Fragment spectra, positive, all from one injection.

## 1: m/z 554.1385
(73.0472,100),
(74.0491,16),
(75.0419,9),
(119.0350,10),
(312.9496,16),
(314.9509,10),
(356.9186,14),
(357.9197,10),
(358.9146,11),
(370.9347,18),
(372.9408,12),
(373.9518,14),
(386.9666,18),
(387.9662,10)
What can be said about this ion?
No confident formula. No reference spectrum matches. Observed at 18.0 min.

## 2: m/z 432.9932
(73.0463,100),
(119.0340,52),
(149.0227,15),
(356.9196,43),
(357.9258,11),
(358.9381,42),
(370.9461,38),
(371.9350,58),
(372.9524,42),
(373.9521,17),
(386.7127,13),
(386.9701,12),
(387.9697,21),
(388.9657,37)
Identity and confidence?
Reads as inorganic or metal-containing ion. Estimated probability 0.65. Observed at 18.0 min.

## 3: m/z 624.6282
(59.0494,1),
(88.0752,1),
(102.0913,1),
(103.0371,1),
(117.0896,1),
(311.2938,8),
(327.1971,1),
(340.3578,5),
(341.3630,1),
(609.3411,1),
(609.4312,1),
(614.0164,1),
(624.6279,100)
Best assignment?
Tentatively 2-[2-hydroxyethyl(octadecyl)amino]ethyl octadecanoate, CCCCCCCCCCCCCCCCCCN(CCO)CCOC(=O)CCCCCCCCCCCCCCCCC or a related isomer (C40H81NO3, [M+H]+). Estimated probability 0.66. Observed at 18.0 min.
Ranked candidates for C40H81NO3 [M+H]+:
- 2-[2-hydroxyethyl(octadecyl)amino]ethyl octadecanoate, CCCCCCCCCCCCCCCCCCN(CCO)CCOC(=O)CCCCCCCCCCCCCCCCC, p=66%
- something else, p=34%
Peaks:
- 624.6279: precursor
- 340.3578: C22H46NO+
- 311.2938: C20H39O2+
- 102.0913: C5H12NO+
- 88.0752: C4H10NO+
- 59.0494: C3H7O+

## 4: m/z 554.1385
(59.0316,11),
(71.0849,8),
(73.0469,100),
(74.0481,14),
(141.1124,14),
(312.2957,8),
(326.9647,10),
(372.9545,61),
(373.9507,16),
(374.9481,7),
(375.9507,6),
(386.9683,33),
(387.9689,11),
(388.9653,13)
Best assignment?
Small ions: 71.0849 C5H11+. No confident formula. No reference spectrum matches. Observed at 18.0 min.

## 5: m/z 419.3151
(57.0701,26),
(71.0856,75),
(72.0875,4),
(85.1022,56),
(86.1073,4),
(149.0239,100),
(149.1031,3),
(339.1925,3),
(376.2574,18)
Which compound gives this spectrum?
Small ions: 71.0856 C5H11+, 57.0701 C4H9+. No confident formula. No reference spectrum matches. Observed at 18.0 min.

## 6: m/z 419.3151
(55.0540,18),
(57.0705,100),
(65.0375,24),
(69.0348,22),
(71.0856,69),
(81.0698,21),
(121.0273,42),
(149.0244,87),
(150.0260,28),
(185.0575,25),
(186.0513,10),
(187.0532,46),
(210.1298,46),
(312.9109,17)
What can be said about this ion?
Tentatively Diisononyl phthalate, CC(C)CCCCCCOC(=O)c1ccccc1C(=O)OCCCCCCC(C)C or a related isomer (C26H42O4, [M+H]+). Observed at 18.0 min.

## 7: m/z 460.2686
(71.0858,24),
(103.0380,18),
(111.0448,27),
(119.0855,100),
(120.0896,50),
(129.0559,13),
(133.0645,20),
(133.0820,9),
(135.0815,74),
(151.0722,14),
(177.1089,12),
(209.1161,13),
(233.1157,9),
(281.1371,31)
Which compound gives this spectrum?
Ion formula probably C26H38NO6+. A better scan would help confirm this. Estimated probability 0.80. Observed at 18.0 min.
Peaks:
- 281.1371: C15H21O5+
- 233.1157: C14H17O3+
- 209.1161: C12H17O3+
- 133.0645: C9H9O+
- 119.0855: C9H11+
- 111.0448: C6H7O2+
- 103.0380: C4H7O3+
- 71.0858: C5H11+

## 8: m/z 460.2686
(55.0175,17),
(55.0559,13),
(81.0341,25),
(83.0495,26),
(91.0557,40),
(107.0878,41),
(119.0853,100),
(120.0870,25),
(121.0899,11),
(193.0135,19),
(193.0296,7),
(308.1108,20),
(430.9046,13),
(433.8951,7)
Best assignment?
The ion is C26H38NO6+. A better scan would help confirm this. Estimated probability 0.94. Observed at 18.0 min.
Peaks:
- 308.1108: C15H18NO6+
- 193.0135: C9H5O5+
- 119.0853: C9H11+
- 83.0495: C5H7O+
- 81.0341: C5H5O+
- 55.0175: C3H3O+

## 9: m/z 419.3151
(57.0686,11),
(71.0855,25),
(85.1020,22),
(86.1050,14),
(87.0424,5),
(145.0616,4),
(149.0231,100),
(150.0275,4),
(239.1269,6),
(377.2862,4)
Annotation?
Formula candidates: C26H43O4+ 0.68. The first would be C26H42O4 as [M+H]+. Assuming C26H43O4+: fragment formulas: 239.1269 C13H19O4+, 149.0231 C8H5O3+, 85.1020 C6H13+, 71.0855 C5H11+. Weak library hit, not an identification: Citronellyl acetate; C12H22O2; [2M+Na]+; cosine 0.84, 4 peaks. Observed at 18.0 min.

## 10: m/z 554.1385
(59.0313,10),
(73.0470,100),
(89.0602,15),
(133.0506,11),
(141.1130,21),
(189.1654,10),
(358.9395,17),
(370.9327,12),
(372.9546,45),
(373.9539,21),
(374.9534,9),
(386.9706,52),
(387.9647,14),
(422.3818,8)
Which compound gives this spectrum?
Small ions: 141.1130 C6H13N4+, 89.0602 C4H9O2+. No confident formula. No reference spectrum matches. Observed at 18.0 min.

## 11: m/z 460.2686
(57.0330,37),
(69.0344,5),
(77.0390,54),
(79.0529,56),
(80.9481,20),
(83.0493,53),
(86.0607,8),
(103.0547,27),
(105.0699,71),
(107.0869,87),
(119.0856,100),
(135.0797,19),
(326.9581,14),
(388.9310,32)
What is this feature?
The ion is C26H38NO6+. A better scan would help confirm this. Estimated probability 0.94. Observed at 18.0 min.
Peaks:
- 135.0797: C9H11O+
- 119.0856: C9H11+
- 105.0699: C8H9+
- 103.0547: C8H7+
- 83.0493: C5H7O+
- 77.0390: C6H5+
- 69.0344: C4H5O+
- 57.0330: C3H5O+

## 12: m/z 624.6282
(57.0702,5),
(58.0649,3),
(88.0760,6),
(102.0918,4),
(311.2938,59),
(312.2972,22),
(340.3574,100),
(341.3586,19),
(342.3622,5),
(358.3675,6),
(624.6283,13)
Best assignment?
Likely 2-[2-hydroxyethyl(octadecyl)amino]ethyl octadecanoate, CCCCCCCCCCCCCCCCCCN(CCO)CCOC(=O)CCCCCCCCCCCCCCCCC or a close isomer (C40H81NO3, [M+H]+). Estimated probability 0.70. Observed at 18.0 min.
Ranked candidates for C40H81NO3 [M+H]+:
- 2-[2-hydroxyethyl(octadecyl)amino]ethyl octadecanoate, CCCCCCCCCCCCCCCCCCN(CCO)CCOC(=O)CCCCCCCCCCCCCCCCC, p=70%
- something else, p=30%
Peaks:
- 624.6283: precursor
- 358.3675: C22H48NO2+
- 340.3574: C22H46NO+
- 311.2938: C20H39O2+
- 88.0760: C4H10NO+
- 57.0702: C4H9+

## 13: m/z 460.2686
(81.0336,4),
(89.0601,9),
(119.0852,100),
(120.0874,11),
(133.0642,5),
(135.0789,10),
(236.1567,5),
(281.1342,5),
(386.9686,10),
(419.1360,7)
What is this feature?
The ion is C26H38NO6+. A better scan would help confirm this. Estimated probability 0.94. Observed at 18.0 min.
Peaks:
- 133.0642: C9H9O+
- 119.0852: C9H11+
- 81.0336: C5H5O+

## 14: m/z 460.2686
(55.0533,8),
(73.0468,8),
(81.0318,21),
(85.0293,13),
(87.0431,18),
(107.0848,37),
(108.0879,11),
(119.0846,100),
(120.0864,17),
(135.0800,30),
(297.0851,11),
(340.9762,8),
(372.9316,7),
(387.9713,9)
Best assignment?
The ion is C26H38NO6+. A better scan would help confirm this. Estimated probability 0.94. Observed at 18.0 min.
Peaks:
- 135.0800: C9H11O+
- 119.0846: C9H11+
- 107.0848: C8H11+
- 87.0431: C4H7O2+
- 85.0293: C4H5O2+
- 55.0533: C4H7+

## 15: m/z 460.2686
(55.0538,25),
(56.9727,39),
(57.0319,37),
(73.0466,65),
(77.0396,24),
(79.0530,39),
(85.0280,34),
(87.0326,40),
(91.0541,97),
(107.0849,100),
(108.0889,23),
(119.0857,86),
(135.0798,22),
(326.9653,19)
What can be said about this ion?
The ion is C26H38NO6+. A better scan would help confirm this. Estimated probability 0.94. Observed at 18.0 min.
Peaks:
- 135.0798: C9H11O+
- 119.0857: C9H11+
- 107.0849: C8H11+
- 91.0541: C7H7+
- 85.0280: C4H5O2+
- 55.0538: C4H7+

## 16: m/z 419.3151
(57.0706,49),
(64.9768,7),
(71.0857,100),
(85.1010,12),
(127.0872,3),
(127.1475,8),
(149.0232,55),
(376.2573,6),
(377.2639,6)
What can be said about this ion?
Formula candidates: C26H43O4+ 0.84. Assuming C26H43O4+: fragments: 149.0232 C8H5O3+, 127.1475 C9H19+, 85.1010 C6H13+, 71.0857 C5H11+, 57.0706 C4H9+. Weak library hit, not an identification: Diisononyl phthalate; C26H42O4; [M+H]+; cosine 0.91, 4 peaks. Observed at 18.1 min.

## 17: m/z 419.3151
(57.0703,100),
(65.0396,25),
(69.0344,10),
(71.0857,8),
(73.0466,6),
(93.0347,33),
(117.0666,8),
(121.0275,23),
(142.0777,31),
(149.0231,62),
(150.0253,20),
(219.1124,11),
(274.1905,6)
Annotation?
Tentatively Diisononyl phthalate, CC(C)CCCCCCOC(=O)c1ccccc1C(=O)OCCCCCCC(C)C or a related isomer (C26H42O4, [M+H]+). Estimated probability 0.58. Observed at 18.1 min.
Ranked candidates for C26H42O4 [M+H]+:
- Diisononyl phthalate, CC(C)CCCCCCOC(=O)c1ccccc1C(=O)OCCCCCCC(C)C, p=58%
- CC(C)CCCCCCCOC(=O)c1ccccc1C(=O)OCCCCCC(C)C, p=6%
- Dinonyl phthalate, CCCCCCCCCOC(=O)c1ccccc1C(=O)OCCCCCCCCC, p=5%
- Bis(3,5,5-trimethylhexyl) phthalate, CC(CCOC(=O)c1ccccc1C(=O)OCCC(C)CC(C)(C)C)CC(C)(C)C, p=5%
- CC(C)CCCCCCCCOC(=O)c1ccccc1C(=O)OCCCCC(C)C, p=4%
- something else, p=22%
Peaks:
- 149.0231: C8H5O3+
- 142.0777: C11H10+•
- 121.0275: C7H5O2+
- 71.0857: C5H11+
- 69.0344: C4H5O+
- 57.0703: C4H9+

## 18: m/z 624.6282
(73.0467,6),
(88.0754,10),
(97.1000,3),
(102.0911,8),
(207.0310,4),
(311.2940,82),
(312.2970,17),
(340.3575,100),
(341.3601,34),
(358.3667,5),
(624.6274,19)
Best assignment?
Likely 2-[2-hydroxyethyl(octadecyl)amino]ethyl octadecanoate, CCCCCCCCCCCCCCCCCCN(CCO)CCOC(=O)CCCCCCCCCCCCCCCCC or a close isomer (C40H81NO3, [M+H]+). Estimated probability 0.70. Observed at 18.1 min.
Ranked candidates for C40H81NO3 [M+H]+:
- 2-[2-hydroxyethyl(octadecyl)amino]ethyl octadecanoate, CCCCCCCCCCCCCCCCCCN(CCO)CCOC(=O)CCCCCCCCCCCCCCCCC, p=70%
- something else, p=30%
Peaks:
- 624.6274: precursor
- 358.3667: C22H48NO2+
- 340.3575: C22H46NO+
- 311.2940: C20H39O2+
- 102.0911: C5H12NO+
- 88.0754: C4H10NO+

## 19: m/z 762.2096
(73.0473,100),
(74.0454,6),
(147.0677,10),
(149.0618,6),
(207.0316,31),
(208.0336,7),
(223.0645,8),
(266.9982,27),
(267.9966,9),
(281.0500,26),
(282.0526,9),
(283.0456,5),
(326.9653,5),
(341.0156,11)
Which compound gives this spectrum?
Reads as siloxane background ion. Estimated probability 0.95. Observed at 18.1 min.

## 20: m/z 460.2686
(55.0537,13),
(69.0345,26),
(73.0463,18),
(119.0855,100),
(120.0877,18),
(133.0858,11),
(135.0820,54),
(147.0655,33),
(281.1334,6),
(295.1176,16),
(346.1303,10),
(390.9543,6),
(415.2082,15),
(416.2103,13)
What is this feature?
The ion is C26H38NO6+. A better scan would help confirm this. Estimated probability 0.94. Observed at 18.1 min.
Peaks:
- 346.1303: C18H20NO6+
- 295.1176: C15H19O6+
- 147.0655: C6H11O4+
- 119.0855: C9H11+
- 55.0537: C4H7+

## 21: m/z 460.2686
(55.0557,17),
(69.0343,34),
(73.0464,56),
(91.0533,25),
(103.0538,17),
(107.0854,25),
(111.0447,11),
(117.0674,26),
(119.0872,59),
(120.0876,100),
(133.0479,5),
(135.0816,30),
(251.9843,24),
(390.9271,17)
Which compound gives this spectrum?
The ion is C26H38NO6+. A better scan would help confirm this. Observed at 18.1 min.

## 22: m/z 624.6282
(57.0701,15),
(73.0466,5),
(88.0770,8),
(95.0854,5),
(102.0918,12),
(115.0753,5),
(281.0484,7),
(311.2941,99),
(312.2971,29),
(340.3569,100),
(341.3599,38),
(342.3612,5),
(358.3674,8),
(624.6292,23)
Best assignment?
Tentatively 2-[2-hydroxyethyl(octadecyl)amino]ethyl octadecanoate, CCCCCCCCCCCCCCCCCCN(CCO)CCOC(=O)CCCCCCCCCCCCCCCCC or a related isomer (C40H81NO3, [M+H]+). Class: Fatty Acyls. Estimated probability 0.70. Observed at 18.1 min.
Ranked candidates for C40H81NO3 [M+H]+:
- 2-[2-hydroxyethyl(octadecyl)amino]ethyl octadecanoate, CCCCCCCCCCCCCCCCCCN(CCO)CCOC(=O)CCCCCCCCCCCCCCCCC, p=70%
- something else, p=30%
Peaks:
- 624.6292: precursor
- 358.3674: C22H48NO2+
- 340.3569: C22H46NO+
- 311.2941: C20H39O2+
- 115.0753: C6H11O2+
- 102.0918: C5H12NO+
- 95.0854: C7H11+
- 57.0701: C4H9+

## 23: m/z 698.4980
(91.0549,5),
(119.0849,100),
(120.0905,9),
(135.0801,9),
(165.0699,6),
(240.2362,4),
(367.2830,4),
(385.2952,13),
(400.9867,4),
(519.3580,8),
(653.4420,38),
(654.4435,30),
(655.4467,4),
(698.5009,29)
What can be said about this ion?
Precursor loses C2H7N to 653.4420. Small ions: 119.0849 C9H11+, 91.0549 C7H7+. No confident formula. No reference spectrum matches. Observed at 18.1 min.

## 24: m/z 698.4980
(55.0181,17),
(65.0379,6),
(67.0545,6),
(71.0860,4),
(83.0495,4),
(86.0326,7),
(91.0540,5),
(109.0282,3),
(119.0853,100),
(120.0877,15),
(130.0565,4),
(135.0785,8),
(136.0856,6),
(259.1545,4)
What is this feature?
Small ions: 119.0853 C9H11+, 91.0540 C7H7+, 67.0545 C5H7+, 65.0379 C5H5+, 55.0181 C3H3O+. No confident formula. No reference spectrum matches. Observed at 18.1 min.

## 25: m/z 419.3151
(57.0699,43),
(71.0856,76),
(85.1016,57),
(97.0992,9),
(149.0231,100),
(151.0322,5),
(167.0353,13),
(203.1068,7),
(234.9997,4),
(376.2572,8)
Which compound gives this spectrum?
Small ions: 85.1016 C6H13+, 71.0856 C5H11+, 57.0699 C4H9+. No confident formula. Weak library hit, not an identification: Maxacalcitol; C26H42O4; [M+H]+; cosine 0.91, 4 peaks. Observed at 18.1 min.

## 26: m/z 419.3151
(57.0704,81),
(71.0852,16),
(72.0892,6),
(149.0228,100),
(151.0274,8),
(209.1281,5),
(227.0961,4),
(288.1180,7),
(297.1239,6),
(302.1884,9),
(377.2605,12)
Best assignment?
Ion C26H43O4+, likely [M+H]+ of C26H42O4; structure open. Estimated probability 0.94. Observed at 18.1 min.
Ranked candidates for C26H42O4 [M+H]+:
- Diisononyl phthalate, CC(C)CCCCCCOC(=O)c1ccccc1C(=O)OCCCCCCC(C)C, p=30%
- Bis(3,5,5-trimethylhexyl) phthalate, CC(CCOC(=O)c1ccccc1C(=O)OCCC(C)CC(C)(C)C)CC(C)(C)C, p=7%
- CC(C)CCCCCCCOC(=O)c1ccccc1C(=O)OCCCCCC(C)C, p=5%
- bis(2,6-dimethylheptyl) benzene-1,2-dicarboxylate, CC(C)CCCC(C)COC(=O)c1ccccc1C(=O)OCC(C)CCCC(C)C, p=3%
- something else, p=55%
Peaks:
- 149.0228: C8H5O3+
- 71.0852: C5H11+
- 57.0704: C4H9+

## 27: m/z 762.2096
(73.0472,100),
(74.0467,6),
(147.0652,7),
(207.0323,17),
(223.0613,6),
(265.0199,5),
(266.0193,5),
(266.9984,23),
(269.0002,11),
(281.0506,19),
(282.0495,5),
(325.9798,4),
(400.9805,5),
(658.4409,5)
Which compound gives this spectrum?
Reads as siloxane background ion. Estimated probability 0.95. Observed at 18.1 min.

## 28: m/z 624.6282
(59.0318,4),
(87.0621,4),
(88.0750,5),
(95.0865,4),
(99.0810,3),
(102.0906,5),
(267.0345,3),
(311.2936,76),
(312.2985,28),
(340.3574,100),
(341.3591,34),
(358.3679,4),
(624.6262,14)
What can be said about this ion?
Tentatively 2-[2-hydroxyethyl(octadecyl)amino]ethyl octadecanoate, CCCCCCCCCCCCCCCCCCN(CCO)CCOC(=O)CCCCCCCCCCCCCCCCC or a related isomer (C40H81NO3, [M+H]+). Class: Fatty Acyls. Estimated probability 0.69. Observed at 18.1 min.
Ranked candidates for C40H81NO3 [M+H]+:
- 2-[2-hydroxyethyl(octadecyl)amino]ethyl octadecanoate, CCCCCCCCCCCCCCCCCCN(CCO)CCOC(=O)CCCCCCCCCCCCCCCCC, p=69%
- something else, p=31%
Peaks:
- 624.6262: precursor
- 340.3574: C22H46NO+
- 311.2936: C20H39O2+
- 102.0906: C5H12NO+
- 88.0750: C4H10NO+

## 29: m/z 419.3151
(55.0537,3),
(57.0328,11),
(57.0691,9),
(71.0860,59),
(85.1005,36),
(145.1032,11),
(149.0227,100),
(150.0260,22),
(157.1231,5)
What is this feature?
Formula candidates: C26H43O4+ 0.86. The first would be C26H42O4 as [M+H]+. Assuming C26H43O4+: peaks explained: 157.1231 C9H17O2+, 149.0227 C8H5O3+, 85.1005 C6H13+, 71.0860 C5H11+, 57.0691 C4H9+, 57.0328 C3H5O+. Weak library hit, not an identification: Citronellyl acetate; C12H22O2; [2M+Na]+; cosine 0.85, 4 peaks. Observed at 18.1 min.

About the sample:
Instrument: 6545 Q-TOF LC/MS
Study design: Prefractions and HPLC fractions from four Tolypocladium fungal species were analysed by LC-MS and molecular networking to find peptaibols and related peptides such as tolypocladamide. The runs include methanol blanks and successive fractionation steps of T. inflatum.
Run type: blank
Study: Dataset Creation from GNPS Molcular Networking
